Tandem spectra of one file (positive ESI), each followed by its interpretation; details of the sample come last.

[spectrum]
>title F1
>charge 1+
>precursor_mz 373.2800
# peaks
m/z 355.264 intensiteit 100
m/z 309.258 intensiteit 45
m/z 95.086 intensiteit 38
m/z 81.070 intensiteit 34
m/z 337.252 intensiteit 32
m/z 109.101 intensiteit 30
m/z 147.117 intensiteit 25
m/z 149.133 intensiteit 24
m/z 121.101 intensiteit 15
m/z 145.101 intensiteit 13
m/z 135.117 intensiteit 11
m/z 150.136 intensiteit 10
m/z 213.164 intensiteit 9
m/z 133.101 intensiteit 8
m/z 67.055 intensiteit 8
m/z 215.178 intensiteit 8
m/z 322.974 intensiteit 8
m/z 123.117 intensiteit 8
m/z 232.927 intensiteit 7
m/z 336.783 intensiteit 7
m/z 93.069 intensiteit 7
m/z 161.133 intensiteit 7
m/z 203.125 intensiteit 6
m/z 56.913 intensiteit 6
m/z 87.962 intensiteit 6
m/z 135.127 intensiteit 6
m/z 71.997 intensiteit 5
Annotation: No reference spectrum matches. No formula scored well. Fragments with one fitting formula: 161.133 C12H17+, 149.133 C11H17+, 147.117 C11H15+, 145.101 C11H13+, 135.117 C10H15+, 133.101 C10H13+, 123.117 C9H15+, 109.101 C8H13+, 95.086 C7H11+, 93.069 C7H9+, 81.070 C6H9+, 67.055 C5H7+. Elutes at 478 s.

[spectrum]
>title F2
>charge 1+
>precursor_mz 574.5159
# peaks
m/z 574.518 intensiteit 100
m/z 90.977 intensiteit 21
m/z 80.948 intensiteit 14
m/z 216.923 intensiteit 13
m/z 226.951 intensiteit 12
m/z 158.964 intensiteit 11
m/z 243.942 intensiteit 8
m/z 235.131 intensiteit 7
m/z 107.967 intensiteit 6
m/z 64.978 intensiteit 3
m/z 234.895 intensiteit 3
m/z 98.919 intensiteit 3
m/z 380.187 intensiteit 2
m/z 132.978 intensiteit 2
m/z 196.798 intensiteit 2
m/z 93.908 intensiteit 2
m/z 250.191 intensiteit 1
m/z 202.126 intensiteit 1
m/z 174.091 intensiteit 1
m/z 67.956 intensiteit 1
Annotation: Likely inorganic or metal-containing ion. Elutes at 462 s.

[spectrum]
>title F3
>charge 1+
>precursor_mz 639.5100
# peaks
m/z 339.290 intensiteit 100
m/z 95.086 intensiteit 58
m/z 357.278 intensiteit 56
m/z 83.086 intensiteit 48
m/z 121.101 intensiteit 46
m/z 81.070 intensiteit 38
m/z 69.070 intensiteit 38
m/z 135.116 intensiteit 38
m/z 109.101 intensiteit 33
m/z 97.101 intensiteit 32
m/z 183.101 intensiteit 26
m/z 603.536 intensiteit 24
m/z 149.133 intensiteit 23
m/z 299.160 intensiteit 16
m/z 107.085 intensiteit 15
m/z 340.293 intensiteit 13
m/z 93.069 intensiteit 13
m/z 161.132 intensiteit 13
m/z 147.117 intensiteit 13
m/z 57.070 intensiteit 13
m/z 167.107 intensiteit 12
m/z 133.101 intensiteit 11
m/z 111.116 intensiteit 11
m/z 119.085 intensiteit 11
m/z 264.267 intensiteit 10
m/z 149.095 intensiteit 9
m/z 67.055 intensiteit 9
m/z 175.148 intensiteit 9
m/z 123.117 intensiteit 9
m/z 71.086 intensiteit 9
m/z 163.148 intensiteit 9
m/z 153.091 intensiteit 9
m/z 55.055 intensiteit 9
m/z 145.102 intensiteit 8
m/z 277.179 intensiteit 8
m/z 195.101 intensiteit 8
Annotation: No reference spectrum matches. No formula scored well. Precursor loses HCl to 603.536. Fragments with one fitting formula: 163.148 C12H19+, 161.132 C12H17+, 149.133 C11H17+, 147.117 C11H15+, 145.102 C11H13+, 135.116 C10H15+, 133.101 C10H13+, 123.117 C9H15+, 119.085 C9H11+, 111.116 C8H15+, 109.101 C8H13+, 107.085 C8H11+, 97.101 C7H13+, 95.086 C7H11+, 93.069 C7H9+, 83.086 C6H11+, 81.070 C6H9+, 71.086 C5H11+, 69.070 C5H9+, 67.055 C5H7+, 57.070 C4H9+, 55.055 C4H7+. Elutes at 448 s.

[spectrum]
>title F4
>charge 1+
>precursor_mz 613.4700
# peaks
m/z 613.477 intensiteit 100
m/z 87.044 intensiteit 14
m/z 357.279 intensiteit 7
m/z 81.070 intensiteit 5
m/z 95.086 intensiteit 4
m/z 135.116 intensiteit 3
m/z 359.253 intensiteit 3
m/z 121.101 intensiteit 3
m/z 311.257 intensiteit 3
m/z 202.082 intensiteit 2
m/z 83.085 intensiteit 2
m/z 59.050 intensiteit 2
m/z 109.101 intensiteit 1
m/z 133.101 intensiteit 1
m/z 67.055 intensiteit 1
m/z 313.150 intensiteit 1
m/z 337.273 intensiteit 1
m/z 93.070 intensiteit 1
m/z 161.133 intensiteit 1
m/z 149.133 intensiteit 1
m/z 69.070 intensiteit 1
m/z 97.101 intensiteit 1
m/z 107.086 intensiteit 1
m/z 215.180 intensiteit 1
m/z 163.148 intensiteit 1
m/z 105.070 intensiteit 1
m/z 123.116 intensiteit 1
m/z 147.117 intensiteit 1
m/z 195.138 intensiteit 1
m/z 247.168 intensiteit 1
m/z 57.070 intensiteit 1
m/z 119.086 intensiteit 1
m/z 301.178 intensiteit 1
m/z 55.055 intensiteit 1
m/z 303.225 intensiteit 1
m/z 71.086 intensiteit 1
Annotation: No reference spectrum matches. No formula scored well. Fragments with one fitting formula: 163.148 C12H19+, 161.133 C12H17+, 149.133 C11H17+, 147.117 C11H15+, 135.116 C10H15+, 133.101 C10H13+, 119.086 C9H11+, 109.101 C8H13+, 107.086 C8H11+, 105.070 C8H9+, 97.101 C7H13+, 95.086 C7H11+, 93.070 C7H9+, 87.044 C4H7O2+, 83.085 C6H11+, 81.070 C6H9+, 69.070 C5H9+, 67.055 C5H7+, 59.050 C3H7O+, 57.070 C4H9+, 55.055 C4H7+. Elutes at 459 s.

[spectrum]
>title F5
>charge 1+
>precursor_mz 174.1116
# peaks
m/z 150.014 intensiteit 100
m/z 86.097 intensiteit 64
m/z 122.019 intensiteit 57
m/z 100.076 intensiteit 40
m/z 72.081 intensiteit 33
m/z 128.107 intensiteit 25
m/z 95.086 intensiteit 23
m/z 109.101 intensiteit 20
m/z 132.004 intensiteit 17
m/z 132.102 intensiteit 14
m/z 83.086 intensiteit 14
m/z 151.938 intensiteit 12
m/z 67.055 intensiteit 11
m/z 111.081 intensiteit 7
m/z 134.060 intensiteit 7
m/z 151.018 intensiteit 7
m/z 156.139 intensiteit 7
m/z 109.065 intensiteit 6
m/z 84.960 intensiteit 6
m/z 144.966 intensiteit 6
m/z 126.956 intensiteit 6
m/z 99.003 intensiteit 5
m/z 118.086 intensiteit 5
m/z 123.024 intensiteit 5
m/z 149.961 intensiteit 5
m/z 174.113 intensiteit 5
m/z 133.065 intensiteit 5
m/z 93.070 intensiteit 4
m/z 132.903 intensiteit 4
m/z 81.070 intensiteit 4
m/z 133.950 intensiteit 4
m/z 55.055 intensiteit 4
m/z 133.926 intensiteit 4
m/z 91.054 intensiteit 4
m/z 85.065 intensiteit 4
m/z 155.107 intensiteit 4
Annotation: C8H16NO3+; most likely C8H15NO3 as [M+H]+. No structure assigned. Elutes at 504 s.
Fragment ions: 55.055: C4H7+ (loss of C4H9NO3) | 67.055: C5H7+ (loss of C3H9NO3) | 72.081: C4H10N+ (loss of C4H6O3) | 81.070: C6H9+ (loss of C2H7NO3) | 83.086: C6H11+ (loss of C2H5NO3) | 85.065: C5H9O+ (loss of C3H7NO2) | 86.097: C5H12N+ (loss of C3H4O3) | 91.054: C7H7+ (loss of CH9NO3) | 93.070: C7H9+ (loss of CH7NO3) | 95.086: C7H11+ (loss of CH5NO3) | 100.076: C5H10NO+ (loss of C3H6O2) | 109.065: C7H9O+ (loss of CH7NO2) | 111.081: C7H11O+ (loss of CH5NO2) | 118.086: C5H12NO2+ (loss of C3H4O) | 128.107: C7H14NO+ (loss of CH2O2) | 132.102: C6H14NO2+ (loss of C2H2O) | 174.113: C8H16NO3+ precursor
Chance of each structure for C8H15NO3 [M+H]+: N-acetyl-l-leucine, CC(=O)NC(CC(C)C)C(=O)O, p=0.07 | N-acetyl-d-norleucine, CCCCC(NC(C)=O)C(=O)O, p=0.04 | something else, p=0.89

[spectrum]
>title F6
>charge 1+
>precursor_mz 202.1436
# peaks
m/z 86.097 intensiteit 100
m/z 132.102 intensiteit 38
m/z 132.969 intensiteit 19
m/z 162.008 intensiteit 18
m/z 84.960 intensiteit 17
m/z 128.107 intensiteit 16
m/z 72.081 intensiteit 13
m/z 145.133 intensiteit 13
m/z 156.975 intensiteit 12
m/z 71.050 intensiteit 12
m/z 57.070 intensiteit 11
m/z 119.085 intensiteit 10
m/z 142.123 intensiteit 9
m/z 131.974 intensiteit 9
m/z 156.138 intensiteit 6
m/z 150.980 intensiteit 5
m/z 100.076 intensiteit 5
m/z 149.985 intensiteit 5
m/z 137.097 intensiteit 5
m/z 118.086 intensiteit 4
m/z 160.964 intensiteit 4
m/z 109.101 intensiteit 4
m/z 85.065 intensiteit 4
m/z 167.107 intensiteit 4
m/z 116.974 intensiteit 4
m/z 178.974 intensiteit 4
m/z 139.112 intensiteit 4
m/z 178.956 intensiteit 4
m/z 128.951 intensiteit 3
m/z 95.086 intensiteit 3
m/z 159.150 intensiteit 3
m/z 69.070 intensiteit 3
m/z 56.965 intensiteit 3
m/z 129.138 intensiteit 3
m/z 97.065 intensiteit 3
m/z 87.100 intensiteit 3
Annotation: C10H20NO3+; most likely C10H19NO3 as [M+H]+. No structure assigned. Elutes at 505 s.
Fragment ions: 57.070: C4H9+ (loss of C6H11NO3) | 71.050: C4H7O+ (loss of C6H13NO2) | 72.081: C4H10N+ (loss of C6H10O3) | 86.097: C5H12N+ (loss of C5H8O3) | 100.076: C5H10NO+ (loss of C5H10O2) | 109.101: C8H13+ (loss of C2H7NO3) | 118.086: C5H12NO2+ (loss of C5H8O) | 119.085: C9H11+ (loss of CH9NO3) | 128.107: C7H14NO+ (loss of C3H6O2) | 132.102: C6H14NO2+ (loss of C4H6O) | 137.097: C9H13O+ (loss of CH7NO2) | 142.123: C8H16NO+ (loss of C2H4O2) | 156.138: C9H18NO+ (loss of CH2O2)
Chance of each structure for C10H19NO3 [M+H]+: C4:0 N-Acyl Leucine, CCCC(=O)NC(CC(C)C)C(=O)O, p=0.45 | 3-methyl-2-(2-methylpropanoylamino)pentanoic acid, CCC(C)C(NC(=O)C(C)C)C(=O)O, p=0.06 | 2-(butanoylamino)hexanoic acid, CCCCC(NC(=O)CCC)C(=O)O, p=0.06 | 4-methyl-2-(2-methylpropanoylamino)pentanoic acid, CC(C)CC(NC(=O)C(C)C)C(=O)O (in silico), p=0.03 | something else, p=0.40

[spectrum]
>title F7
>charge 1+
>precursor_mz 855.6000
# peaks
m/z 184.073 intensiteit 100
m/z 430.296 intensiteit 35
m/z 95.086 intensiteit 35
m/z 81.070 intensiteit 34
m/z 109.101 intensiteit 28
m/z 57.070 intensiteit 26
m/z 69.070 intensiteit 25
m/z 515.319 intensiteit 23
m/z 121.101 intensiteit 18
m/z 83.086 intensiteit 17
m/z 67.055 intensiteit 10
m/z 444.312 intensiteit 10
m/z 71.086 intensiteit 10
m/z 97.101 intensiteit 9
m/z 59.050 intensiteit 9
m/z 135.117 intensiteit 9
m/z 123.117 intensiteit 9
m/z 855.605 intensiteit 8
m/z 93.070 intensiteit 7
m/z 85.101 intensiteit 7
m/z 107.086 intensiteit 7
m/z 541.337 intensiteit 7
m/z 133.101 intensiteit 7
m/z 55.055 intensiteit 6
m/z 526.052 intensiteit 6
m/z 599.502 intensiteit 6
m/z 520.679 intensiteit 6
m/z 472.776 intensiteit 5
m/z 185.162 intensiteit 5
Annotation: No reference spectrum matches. No formula scored well. Fragments with one fitting formula: 135.117 C10H15+, 133.101 C10H13+, 123.117 C9H15+, 109.101 C8H13+, 107.086 C8H11+, 97.101 C7H13+, 95.086 C7H11+, 93.070 C7H9+, 85.101 C6H13+, 83.086 C6H11+, 81.070 C6H9+, 71.086 C5H11+, 69.070 C5H9+, 67.055 C5H7+, 59.050 C3H7O+, 57.070 C4H9+, 55.055 C4H7+. Elutes at 447 s.

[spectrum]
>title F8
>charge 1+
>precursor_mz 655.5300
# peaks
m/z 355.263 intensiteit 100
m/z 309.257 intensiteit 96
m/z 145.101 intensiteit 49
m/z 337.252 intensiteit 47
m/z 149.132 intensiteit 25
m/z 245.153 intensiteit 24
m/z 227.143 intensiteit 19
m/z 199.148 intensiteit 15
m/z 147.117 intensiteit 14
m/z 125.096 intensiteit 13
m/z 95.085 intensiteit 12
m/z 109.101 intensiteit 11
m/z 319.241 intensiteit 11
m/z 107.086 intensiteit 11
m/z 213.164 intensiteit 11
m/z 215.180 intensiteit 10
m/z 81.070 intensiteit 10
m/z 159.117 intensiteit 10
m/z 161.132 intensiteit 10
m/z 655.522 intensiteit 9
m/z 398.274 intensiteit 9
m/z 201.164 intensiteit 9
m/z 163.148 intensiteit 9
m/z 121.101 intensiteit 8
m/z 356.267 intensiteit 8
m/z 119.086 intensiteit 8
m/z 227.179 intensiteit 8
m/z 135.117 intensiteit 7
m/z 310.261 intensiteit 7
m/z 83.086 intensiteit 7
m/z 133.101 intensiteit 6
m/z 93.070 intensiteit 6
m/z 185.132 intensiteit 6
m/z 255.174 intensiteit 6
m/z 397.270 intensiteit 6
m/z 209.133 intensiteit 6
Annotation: C42H71O5+; most likely C42H70O5 as [M+H]+. No structure assigned. Class: Steroids and steroid derivatives. Elutes at 459 s.
Fragment ions: 81.070: C6H9+ | 83.086: C6H11+ | 93.070: C7H9+ | 95.085: C7H11+ | 107.086: C8H11+ | 109.101: C8H13+ | 119.086: C9H11+ | 125.096: C8H13O+ | 133.101: C10H13+ | 135.117: C10H15+ | 145.101: C11H13+ | 147.117: C11H15+ | 149.132: C11H17+ | 159.117: C12H15+ | 161.132: C12H17+ | 163.148: C12H19+ | 185.132: C14H17+ | 199.148: C15H19+ | 201.164: C15H21+ | 209.133: C16H17+ | 213.164: C16H21+ | 215.180: C16H23+ | 227.143: C16H19O+ | 227.179: C17H23+ | 245.153: C16H21O2+ | 255.174: C18H23O+ | 309.257: C23H33+ | 319.241: C24H31+ | 337.252: C24H33O+ | 355.263: C24H35O2+ | 655.522: C42H71O5+ precursor
Chance of each structure for C42H70O5 [M+H]+: 12-keto lithocholic acid-oleic acid, CCCCCCCCC=CCCCCCCCC(=O)OC1CCC2(C)C(CCC3C2CC(=O)C2(C)C(C(C)CCC(=O)O)CCC32)C1 (in silico), p=0.15 | something else, p=0.85

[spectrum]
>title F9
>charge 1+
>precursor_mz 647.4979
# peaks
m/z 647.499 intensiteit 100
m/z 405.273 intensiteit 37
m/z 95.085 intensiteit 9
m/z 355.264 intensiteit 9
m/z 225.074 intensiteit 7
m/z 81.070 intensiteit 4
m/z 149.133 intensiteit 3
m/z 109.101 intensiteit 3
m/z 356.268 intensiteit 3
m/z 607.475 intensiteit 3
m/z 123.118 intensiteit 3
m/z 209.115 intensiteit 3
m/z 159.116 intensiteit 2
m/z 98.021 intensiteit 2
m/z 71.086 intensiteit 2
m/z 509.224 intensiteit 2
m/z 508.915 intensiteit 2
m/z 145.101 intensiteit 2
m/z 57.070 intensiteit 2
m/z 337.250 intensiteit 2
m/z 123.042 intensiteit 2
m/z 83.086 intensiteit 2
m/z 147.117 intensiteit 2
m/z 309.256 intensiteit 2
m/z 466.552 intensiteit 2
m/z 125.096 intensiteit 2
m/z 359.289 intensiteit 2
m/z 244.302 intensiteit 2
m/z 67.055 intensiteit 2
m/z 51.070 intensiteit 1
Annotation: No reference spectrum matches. No formula scored well. Fragments with one fitting formula: 159.116 C12H15+, 149.133 C11H17+, 147.117 C11H15+, 145.101 C11H13+, 123.118 C9H15+, 109.101 C8H13+, 95.085 C7H11+, 83.086 C6H11+, 81.070 C6H9+, 71.086 C5H11+, 57.070 C4H9+. Elutes at 427 s.

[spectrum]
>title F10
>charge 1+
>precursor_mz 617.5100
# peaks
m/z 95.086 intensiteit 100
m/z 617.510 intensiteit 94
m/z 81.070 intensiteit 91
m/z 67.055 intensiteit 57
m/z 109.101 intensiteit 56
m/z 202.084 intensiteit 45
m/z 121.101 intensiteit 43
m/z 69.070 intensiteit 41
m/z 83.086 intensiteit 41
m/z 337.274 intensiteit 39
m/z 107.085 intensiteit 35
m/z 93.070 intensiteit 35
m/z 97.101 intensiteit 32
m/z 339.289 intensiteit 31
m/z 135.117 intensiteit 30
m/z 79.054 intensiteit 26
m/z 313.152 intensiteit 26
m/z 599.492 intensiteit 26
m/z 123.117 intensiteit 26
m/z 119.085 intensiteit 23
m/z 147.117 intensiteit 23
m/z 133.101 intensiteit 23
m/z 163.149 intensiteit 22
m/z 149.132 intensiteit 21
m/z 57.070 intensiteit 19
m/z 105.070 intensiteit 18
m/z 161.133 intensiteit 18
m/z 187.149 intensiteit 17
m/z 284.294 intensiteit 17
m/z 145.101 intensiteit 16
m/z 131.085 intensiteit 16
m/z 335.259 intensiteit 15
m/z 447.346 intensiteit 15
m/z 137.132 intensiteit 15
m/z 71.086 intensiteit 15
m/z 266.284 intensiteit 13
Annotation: Best ion formula, uncertain: C39H69O5+. Elutes at 460 s.
Fragment ions: 57.070: C4H9+ | 67.055: C5H7+ | 69.070: C5H9+ | 71.086: C5H11+ | 79.054: C6H7+ | 81.070: C6H9+ | 83.086: C6H11+ | 93.070: C7H9+ | 95.086: C7H11+ | 97.101: C7H13+ | 105.070: C8H9+ | 107.085: C8H11+ | 109.101: C8H13+ | 119.085: C9H11+ | 123.117: C9H15+ | 131.085: C10H11+ | 133.101: C10H13+ | 135.117: C10H15+ | 137.132: C10H17+ | 145.101: C11H13+ | 147.117: C11H15+ | 149.132: C11H17+ | 161.133: C12H17+ | 163.149: C12H19+ | 187.149: C14H19+ | 335.259: C21H35O3+ | 337.274: C21H37O3+ | 339.289: C21H39O3+ | 447.346: C28H47O4+ (loss of C11H22O) | 617.510: C39H69O5+ precursor

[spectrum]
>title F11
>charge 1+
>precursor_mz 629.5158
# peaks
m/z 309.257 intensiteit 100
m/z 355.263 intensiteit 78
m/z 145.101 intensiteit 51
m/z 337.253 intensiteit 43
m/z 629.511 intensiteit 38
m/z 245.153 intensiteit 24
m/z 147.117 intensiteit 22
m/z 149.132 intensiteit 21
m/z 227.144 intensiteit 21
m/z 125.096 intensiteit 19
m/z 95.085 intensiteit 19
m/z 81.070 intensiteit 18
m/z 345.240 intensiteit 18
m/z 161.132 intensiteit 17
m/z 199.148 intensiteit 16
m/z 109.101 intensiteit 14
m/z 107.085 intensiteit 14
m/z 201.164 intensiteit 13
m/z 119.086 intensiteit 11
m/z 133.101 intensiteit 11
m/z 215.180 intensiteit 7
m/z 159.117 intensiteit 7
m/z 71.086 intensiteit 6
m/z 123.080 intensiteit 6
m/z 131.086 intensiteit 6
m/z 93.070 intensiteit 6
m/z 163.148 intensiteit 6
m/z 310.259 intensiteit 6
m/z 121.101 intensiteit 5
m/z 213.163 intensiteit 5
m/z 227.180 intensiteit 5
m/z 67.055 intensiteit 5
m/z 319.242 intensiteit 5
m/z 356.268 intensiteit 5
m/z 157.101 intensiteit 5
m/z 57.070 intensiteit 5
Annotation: Best ion formula, uncertain: C40H69O5+. This ion alone may not settle the call. Elutes at 455 s.
Fragment ions: 57.070: C4H9+ | 67.055: C5H7+ | 71.086: C5H11+ | 81.070: C6H9+ | 93.070: C7H9+ | 95.085: C7H11+ | 107.085: C8H11+ | 109.101: C8H13+ | 119.086: C9H11+ | 123.080: C8H11O+ | 125.096: C8H13O+ | 131.086: C10H11+ | 133.101: C10H13+ | 145.101: C11H13+ | 147.117: C11H15+ | 149.132: C11H17+ | 157.101: C12H13+ | 159.117: C12H15+ | 161.132: C12H17+ | 163.148: C12H19+ | 199.148: C15H19+ | 201.164: C15H21+ | 213.163: C16H21+ | 215.180: C16H23+ | 227.144: C16H19O+ | 227.180: C17H23+ | 245.153: C16H21O2+ | 309.257: C23H33+ | 319.242: C24H31+ | 337.253: C24H33O+ | 355.263: C24H35O2+ | 629.511: C40H69O5+ precursor

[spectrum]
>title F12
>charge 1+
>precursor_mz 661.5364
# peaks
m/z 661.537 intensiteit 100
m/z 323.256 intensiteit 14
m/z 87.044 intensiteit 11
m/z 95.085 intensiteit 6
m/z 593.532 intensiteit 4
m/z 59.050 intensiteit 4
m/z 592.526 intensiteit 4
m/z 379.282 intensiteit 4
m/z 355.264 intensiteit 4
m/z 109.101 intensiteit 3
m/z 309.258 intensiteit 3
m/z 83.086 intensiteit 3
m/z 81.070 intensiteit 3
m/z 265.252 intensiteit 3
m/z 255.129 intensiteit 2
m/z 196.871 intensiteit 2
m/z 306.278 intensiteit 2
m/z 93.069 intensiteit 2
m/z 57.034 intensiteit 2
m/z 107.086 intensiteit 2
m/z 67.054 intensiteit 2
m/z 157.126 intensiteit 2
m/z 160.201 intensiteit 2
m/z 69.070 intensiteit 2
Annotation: Best ion formula, uncertain: C39H74NaO6+. This scan alone may not settle the call. Elutes at 452 s.
Fragment ions: 57.034: C3H5O+ | 59.050: C3H7O+ | 67.054: C5H7+ | 69.070: C5H9+ | 81.070: C6H9+ | 83.086: C6H11+ | 87.044: C4H7O2+ | 93.069: C7H9+ | 95.085: C7H11+ | 107.086: C8H11+ | 109.101: C8H13+ | 265.252: C18H33O+ | 309.258: C23H33+ | 355.264: C24H35O2+ | 379.282: C21H40NaO4+ | 661.537: C39H74NaO6+ precursor

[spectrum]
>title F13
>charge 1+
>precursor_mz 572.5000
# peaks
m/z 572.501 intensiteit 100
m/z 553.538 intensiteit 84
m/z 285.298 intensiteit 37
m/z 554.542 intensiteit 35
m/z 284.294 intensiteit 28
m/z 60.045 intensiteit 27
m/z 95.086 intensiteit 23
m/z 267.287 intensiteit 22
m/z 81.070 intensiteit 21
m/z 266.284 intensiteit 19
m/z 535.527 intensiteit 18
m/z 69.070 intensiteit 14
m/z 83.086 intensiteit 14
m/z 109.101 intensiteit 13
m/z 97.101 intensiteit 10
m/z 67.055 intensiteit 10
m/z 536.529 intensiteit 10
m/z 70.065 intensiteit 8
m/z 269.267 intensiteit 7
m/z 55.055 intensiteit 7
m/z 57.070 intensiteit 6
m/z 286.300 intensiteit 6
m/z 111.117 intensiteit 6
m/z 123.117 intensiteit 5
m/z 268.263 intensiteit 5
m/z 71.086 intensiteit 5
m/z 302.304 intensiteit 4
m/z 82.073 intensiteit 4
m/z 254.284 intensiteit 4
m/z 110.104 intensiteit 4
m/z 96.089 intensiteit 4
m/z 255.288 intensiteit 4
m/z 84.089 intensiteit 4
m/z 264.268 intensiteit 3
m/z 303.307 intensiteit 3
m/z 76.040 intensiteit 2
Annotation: Best ion formula, uncertain: C35H67NNaO3+. This ion alone may not settle the call. Elutes at 444 s.

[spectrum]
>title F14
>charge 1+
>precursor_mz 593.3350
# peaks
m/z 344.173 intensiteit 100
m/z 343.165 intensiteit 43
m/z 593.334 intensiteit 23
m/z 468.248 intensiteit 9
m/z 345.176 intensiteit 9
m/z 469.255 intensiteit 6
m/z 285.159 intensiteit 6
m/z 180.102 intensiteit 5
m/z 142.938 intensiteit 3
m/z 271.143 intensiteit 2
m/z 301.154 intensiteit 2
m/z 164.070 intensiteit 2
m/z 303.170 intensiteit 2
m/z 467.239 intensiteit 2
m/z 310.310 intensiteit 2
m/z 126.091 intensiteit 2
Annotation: C33H45N4O6+; most likely C33H44N4O6 as [M+H]+. No structure assigned. Class: Tetrapyrroles and derivatives. Elutes at 463 s.
Fragment ions: 180.102: C10H14NO2+ | 285.159: C17H21N2O2+ | 343.165: C19H23N2O4+ | 344.173: C19H24N2O4+• | 468.248: C26H34N3O5+ (loss of C7H11NO) | 593.334: C33H45N4O6+ precursor
Chance of each structure for C33H44N4O6 [M+H]+: CCC1=C(C)C(Cc2[nH]c(C=C3N=C(CC4NC(=O)C(C)C4CC)C(C)=C3CCC(=O)O)c(CCC(=O)O)c2C)NC1=O (in silico), p=0.16 | something else, p=0.84

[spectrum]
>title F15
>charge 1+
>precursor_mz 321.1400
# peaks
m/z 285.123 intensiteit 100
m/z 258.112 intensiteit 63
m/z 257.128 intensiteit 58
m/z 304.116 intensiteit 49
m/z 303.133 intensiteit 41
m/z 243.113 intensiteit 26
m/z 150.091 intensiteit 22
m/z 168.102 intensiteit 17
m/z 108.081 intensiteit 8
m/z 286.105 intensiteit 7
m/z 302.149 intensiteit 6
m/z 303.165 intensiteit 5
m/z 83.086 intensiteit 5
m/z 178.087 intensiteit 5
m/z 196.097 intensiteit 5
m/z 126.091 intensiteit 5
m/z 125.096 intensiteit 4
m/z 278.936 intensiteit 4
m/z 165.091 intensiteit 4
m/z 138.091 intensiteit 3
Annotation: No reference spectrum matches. No formula scored well. Fragments with one fitting formula: 108.081 C7H10N+, 83.086 C6H11+. Elutes at 514 s.

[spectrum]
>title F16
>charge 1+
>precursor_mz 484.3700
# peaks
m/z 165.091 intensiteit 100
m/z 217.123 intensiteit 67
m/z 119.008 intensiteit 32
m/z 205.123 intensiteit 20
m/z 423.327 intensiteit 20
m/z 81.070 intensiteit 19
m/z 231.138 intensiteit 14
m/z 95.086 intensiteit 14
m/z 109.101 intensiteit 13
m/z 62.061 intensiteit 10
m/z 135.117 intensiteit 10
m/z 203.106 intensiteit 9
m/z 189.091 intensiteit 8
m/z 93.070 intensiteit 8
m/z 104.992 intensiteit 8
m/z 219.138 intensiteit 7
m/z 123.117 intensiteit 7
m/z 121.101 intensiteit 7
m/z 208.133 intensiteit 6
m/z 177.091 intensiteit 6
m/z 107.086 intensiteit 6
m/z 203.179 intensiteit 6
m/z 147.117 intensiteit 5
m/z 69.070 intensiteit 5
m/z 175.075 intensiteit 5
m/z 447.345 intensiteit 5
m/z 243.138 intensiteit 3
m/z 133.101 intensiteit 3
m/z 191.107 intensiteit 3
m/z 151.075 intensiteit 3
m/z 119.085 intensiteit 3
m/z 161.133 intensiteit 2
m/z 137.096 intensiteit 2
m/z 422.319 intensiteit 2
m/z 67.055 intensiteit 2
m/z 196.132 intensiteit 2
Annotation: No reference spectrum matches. No formula scored well. Fragments with one fitting formula: 147.117 C11H15+, 135.117 C10H15+, 123.117 C9H15+, 109.101 C8H13+, 107.086 C8H11+, 95.086 C7H11+, 93.070 C7H9+, 81.070 C6H9+, 69.070 C5H9+, 62.061 C2H8NO+. Elutes at 432 s.

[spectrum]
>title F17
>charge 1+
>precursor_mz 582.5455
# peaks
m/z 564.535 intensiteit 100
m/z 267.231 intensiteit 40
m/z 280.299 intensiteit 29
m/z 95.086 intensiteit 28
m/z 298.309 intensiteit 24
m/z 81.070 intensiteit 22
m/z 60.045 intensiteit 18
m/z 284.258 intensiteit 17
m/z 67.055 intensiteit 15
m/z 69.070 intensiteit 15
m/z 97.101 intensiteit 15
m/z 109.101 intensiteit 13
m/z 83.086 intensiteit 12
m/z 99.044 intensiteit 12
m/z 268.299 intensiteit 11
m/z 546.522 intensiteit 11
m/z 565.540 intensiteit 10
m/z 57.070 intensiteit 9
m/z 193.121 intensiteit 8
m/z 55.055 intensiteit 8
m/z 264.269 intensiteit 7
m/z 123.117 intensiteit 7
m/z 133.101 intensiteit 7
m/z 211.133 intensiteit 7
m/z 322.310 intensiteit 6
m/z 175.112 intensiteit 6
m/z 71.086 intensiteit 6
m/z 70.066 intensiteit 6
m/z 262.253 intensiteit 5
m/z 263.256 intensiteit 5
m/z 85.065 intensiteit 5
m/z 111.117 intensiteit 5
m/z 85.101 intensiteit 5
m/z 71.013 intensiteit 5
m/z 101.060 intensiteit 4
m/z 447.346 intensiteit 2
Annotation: Composition C36H72NO4+; not identified further. This scan alone may not settle the call. Elutes at 454 s.
Fragment ions: 55.055: C4H7+ | 57.070: C4H9+ | 67.055: C5H7+ | 69.070: C5H9+ | 71.013: C3H3O2+ | 71.086: C5H11+ | 81.070: C6H9+ | 83.086: C6H11+ | 85.065: C5H9O+ | 85.101: C6H13+ | 95.086: C7H11+ | 97.101: C7H13+ | 99.044: C5H7O2+ | 109.101: C8H13+ | 111.117: C8H15+ | 123.117: C9H15+ | 133.101: C10H13+ | 175.112: C12H15O+ | 193.121: C12H17O2+ | 211.133: C12H19O3+ | 262.253: C18H32N+ | 264.269: C18H34N+ | 267.231: C17H31O2+ | 268.299: C18H38N+ | 280.299: C19H38N+ | 284.258: C17H34NO2+ | 298.309: C19H40NO+ | 322.310: C21H40NO+ | 546.522: C36H68NO2+ (loss of 2 H2O) | 564.535: C36H70NO3+ (loss of H2O)

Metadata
Organism or sample type: Homo sapiens
Acquired on: Q Exactive
Sample metadata: extract: ethanol-water (9:1); clinical group: healthy; material: feces; method: C18 positive ESI, Q Exactive
Title: Amerindians UrbanizationGradient
